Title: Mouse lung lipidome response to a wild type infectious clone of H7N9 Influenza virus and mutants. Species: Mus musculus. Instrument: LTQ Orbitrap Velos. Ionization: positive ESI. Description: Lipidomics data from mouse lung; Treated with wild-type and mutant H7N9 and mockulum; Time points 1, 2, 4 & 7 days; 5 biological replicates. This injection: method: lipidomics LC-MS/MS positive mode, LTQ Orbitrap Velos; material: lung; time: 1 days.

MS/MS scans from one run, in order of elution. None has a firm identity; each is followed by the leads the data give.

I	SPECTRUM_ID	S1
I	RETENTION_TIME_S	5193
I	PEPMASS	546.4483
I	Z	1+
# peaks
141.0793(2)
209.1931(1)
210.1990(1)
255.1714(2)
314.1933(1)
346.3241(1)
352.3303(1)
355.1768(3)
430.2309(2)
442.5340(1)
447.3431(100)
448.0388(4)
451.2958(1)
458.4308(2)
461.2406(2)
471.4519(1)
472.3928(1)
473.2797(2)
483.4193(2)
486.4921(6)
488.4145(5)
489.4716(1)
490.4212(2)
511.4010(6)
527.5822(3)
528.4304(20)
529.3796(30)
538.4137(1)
Tentative composition C34H60NO4+. (p = 0.54).
Peak formulas, by exact mass: 447.3431: C28H47O4+ loss of C6H13N

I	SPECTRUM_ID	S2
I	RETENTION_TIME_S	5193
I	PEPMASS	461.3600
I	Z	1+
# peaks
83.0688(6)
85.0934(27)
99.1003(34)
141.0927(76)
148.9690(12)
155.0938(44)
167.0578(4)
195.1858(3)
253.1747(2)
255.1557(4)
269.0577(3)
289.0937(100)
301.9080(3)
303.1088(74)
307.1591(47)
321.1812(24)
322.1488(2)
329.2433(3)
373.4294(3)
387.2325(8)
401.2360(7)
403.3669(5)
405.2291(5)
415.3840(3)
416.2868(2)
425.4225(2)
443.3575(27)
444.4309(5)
Ion formula C29H49O4+; adduct and structure open. This scan alone may not settle the call. Some main peaks are unassigned, so the spectrum may be mixed.

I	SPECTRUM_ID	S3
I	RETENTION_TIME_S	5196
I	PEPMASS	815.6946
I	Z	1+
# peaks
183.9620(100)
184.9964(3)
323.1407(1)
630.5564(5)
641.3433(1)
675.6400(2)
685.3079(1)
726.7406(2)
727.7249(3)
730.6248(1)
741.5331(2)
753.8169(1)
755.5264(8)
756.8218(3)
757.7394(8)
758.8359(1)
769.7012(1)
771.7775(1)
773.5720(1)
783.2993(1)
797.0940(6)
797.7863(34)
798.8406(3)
Tentative composition C47H96N2O6P+. Some main peaks are unassigned, so the spectrum may be mixed.

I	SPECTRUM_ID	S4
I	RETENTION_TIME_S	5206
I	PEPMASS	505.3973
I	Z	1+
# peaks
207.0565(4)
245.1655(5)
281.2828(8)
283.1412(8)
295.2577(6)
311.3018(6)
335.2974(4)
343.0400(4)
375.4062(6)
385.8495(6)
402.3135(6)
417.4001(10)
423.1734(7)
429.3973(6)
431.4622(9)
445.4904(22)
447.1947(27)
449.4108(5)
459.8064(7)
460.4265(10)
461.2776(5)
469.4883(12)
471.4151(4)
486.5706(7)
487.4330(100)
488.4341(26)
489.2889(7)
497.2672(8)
Tentative composition C30H53N2O4+. This scan alone may not settle the call. Some main peaks are unassigned, so the spectrum may be mixed.

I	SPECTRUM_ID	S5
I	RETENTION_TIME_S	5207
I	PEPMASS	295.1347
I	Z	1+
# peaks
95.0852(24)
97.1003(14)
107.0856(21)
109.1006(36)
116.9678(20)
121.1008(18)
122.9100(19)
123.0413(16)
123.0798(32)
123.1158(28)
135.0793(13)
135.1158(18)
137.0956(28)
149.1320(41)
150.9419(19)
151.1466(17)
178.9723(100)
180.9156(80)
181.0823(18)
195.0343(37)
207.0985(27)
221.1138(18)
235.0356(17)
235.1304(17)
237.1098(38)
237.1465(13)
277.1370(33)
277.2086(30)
Likely siloxane background ion. This scan alone may not settle the call. (p = 0.93)

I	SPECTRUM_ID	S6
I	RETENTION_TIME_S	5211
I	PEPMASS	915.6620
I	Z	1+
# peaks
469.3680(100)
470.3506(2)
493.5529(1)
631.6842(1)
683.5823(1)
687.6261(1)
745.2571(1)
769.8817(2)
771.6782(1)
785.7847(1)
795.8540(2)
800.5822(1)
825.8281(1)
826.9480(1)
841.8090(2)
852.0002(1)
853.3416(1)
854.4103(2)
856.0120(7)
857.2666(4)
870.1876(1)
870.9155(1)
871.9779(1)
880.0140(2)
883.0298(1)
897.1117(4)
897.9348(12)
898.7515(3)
Tentative composition C56H92NaO8+. (p = 0.52).
Peak formulas, by exact mass: 469.3680: C31H49O3+

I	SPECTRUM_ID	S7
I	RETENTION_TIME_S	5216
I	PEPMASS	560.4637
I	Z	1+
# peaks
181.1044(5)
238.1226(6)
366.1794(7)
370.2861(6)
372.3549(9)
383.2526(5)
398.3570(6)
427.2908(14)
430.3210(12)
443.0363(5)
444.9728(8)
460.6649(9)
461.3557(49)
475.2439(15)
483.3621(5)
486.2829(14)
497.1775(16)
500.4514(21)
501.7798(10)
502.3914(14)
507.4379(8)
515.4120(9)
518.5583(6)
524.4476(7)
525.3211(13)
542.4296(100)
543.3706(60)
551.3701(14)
Tentative composition C35H62NO4+. This scan alone may not settle the call. Some main peaks are unassigned, so the spectrum may be mixed.

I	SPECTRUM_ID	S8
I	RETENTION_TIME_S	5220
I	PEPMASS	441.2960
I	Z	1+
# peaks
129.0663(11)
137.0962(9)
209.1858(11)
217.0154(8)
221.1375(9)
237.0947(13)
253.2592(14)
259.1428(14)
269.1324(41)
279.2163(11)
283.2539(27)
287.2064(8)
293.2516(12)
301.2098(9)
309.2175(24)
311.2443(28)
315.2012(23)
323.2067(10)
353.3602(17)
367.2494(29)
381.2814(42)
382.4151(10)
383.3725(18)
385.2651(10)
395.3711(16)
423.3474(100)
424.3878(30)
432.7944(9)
Tentative composition C26H42NaO4+. Another ion of the same compound would help confirm this. Some main peaks are unassigned, so the spectrum may be mixed.
